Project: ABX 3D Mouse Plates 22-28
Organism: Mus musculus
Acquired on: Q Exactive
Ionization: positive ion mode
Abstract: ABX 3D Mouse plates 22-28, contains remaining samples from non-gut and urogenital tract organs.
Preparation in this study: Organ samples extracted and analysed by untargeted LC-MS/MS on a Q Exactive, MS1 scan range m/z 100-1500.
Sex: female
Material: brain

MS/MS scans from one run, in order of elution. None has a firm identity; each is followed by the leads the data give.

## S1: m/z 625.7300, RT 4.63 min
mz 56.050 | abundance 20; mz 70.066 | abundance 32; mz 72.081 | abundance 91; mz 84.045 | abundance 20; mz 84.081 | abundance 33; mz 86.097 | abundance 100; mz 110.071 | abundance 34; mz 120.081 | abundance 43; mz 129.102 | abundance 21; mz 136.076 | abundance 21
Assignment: Fragments with one fitting formula: 120.081 C8H10N+, 86.097 C5H12N+, 72.081 C4H10N+.

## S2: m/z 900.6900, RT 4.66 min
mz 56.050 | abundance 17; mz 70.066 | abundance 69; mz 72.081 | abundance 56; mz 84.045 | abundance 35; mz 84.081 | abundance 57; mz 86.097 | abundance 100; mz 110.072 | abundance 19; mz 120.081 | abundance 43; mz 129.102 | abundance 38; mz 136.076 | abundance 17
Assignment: Fragments with one fitting formula: 86.097 C5H12N+, 84.081 C5H10N+, 70.066 C4H8N+.

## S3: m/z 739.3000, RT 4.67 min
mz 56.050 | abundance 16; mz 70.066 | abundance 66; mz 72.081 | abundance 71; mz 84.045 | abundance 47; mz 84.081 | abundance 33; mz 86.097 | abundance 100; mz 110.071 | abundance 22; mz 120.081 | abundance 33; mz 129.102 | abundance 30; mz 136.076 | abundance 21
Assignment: Candidate ion formulas, none certain: C28H47N6O17+ 0.16. Fragments with one fitting formula: 86.097 C5H12N+, 72.081 C4H10N+, 70.066 C4H8N+.

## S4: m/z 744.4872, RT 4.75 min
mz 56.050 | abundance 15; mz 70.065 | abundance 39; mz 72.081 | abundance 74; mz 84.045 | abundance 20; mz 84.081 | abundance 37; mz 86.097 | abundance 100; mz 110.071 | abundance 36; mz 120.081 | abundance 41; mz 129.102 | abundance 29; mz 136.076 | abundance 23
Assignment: Fragments with one fitting formula: 120.081 C8H10N+, 86.097 C5H12N+, 72.081 C4H10N+.

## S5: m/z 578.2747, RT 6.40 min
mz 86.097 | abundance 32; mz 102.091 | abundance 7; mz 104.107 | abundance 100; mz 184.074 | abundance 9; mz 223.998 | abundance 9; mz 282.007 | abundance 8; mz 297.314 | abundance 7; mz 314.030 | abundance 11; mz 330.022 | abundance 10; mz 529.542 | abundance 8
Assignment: Candidate ion formulas, none certain: C25H44N3O10S+ 0.09. Fragments with one fitting formula: 104.107 C5H14NO+, 102.091 C5H12NO+, 86.097 C5H12N+.

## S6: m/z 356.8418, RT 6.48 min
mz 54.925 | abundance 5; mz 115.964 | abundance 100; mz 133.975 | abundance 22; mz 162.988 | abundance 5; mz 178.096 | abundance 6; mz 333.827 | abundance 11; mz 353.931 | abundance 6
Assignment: Likely inorganic or metal-containing ion.

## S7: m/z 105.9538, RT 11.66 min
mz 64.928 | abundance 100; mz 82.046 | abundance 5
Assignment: Likely inorganic or metal-containing ion. This scan alone may not settle the call.
